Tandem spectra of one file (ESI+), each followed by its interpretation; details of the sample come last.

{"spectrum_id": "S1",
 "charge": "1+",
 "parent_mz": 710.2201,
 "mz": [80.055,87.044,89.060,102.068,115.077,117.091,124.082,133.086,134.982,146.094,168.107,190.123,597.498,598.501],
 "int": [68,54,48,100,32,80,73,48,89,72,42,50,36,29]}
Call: Small ions: 133.086 C6H13O3+, 117.091 C6H13O2+, 89.060 C4H9O2+, 87.044 C4H7O2+. RT = 6.8 min

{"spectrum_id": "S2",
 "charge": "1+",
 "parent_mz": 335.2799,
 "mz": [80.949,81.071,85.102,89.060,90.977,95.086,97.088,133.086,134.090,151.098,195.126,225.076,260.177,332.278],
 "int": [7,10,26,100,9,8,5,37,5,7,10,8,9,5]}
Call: Candidate ion formulas, none certain: C18H39O5+ (score 0.62, explains 41%). If right, neutral C18H38O5, [M+H]+. If C18H39O5+: fragments: 95.086 C7H11+, 85.102 C6H13+, 81.071 C6H9+. RT = 5.2 min

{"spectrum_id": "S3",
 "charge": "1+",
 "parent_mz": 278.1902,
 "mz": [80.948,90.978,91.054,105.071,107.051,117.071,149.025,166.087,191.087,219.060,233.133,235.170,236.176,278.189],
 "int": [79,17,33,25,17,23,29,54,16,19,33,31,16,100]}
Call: Composition C20H24N+; not identified further. This scan alone may not settle the call. RT = 4.6 min

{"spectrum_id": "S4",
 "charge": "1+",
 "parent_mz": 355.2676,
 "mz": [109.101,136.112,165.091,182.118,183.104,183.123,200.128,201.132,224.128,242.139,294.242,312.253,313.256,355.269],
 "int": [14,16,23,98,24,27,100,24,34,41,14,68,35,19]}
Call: Best ion formula, uncertain: C20H36NO4+. What was isolated is the M+1 isotope of that ion. Estimated probability 0.68. RT = 5.2 min

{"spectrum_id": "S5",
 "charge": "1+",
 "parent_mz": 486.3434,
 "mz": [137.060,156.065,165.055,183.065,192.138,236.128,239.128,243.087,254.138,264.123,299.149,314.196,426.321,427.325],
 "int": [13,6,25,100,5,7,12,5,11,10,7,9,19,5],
 "assignment": ["C8H9O2+","C7H10NO3+","C9H9O3+","C9H11O4+","C12H18NO+","C13H18NO3+","C13H19O4+","C11H15O6+","C13H20NO4+","C14H18NO4+","C15H23O6+ (C11H25NO lost)","C16H28NO5+ (C10H20O2 lost)","C24H44NO5+ (C2H4O2 lost)",""]}
Call: Best ion formula, uncertain: C26H48NO7+. Estimated probability 0.83. RT = 5.6 min

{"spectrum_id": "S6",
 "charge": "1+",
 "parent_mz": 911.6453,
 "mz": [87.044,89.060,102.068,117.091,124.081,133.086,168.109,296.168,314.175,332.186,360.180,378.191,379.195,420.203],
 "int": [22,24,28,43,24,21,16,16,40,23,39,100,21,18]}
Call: Small ions: 133.086 C6H13O3+, 117.091 C6H13O2+, 89.060 C4H9O2+, 87.044 C4H7O2+. RT = 6.5 min

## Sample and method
Organism: Zea mays
Mass spectrometer: Q-Exactive
Preparation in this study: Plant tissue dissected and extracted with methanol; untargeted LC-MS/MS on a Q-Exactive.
Treatment: untreated control
Extract: methanol
Material: corn plant tissue
Title: Corn-Bacillus Interaction V
Tags: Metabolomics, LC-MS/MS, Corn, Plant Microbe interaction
